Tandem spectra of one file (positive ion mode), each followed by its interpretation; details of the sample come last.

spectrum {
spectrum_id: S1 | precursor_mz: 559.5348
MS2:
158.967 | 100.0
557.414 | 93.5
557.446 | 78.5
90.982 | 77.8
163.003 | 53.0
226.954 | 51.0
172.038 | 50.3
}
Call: Likely inorganic or metal-containing ion. This scan alone may not settle the call. RT 11.5 min.

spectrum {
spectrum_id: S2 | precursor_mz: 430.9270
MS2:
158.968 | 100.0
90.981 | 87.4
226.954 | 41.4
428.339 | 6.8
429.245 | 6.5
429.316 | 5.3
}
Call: Likely inorganic or metal-containing ion. RT 12.2 min.

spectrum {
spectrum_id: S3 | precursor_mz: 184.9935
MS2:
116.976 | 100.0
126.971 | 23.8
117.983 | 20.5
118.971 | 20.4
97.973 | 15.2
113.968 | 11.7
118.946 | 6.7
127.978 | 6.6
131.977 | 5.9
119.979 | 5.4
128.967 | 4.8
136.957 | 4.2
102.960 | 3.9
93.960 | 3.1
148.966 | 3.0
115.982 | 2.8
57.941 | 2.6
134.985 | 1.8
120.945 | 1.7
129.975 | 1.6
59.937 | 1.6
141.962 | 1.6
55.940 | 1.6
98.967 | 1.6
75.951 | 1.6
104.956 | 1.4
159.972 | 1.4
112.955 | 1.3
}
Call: Likely inorganic or metal-containing ion. RT 12.4 min.

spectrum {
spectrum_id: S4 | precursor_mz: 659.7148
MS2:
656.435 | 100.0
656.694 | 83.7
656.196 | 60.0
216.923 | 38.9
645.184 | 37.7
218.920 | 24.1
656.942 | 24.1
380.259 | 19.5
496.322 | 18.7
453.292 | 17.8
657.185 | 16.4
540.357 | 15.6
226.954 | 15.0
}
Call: Likely inorganic or metal-containing ion. This scan alone may not settle the call. RT 12.1 min.

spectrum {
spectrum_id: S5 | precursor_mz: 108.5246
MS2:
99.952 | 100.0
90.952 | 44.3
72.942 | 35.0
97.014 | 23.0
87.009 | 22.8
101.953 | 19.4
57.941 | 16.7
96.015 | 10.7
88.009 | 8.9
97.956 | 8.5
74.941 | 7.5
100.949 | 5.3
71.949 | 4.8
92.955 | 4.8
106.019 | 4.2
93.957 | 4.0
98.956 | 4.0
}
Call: Likely inorganic or metal-containing ion. RT 12.4 min.

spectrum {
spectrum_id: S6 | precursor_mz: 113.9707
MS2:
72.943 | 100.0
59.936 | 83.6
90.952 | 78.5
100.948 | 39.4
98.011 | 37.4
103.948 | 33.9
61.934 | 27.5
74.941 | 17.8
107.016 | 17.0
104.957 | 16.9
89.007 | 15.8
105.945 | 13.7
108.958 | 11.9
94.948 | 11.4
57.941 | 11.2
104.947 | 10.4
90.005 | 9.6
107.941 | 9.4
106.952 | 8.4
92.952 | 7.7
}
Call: Likely inorganic or metal-containing ion. RT 12.4 min.

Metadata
Instrument: impact
Run details: method: LC-MS C18 positive ESI, maXis Impact; run type: pooled QC
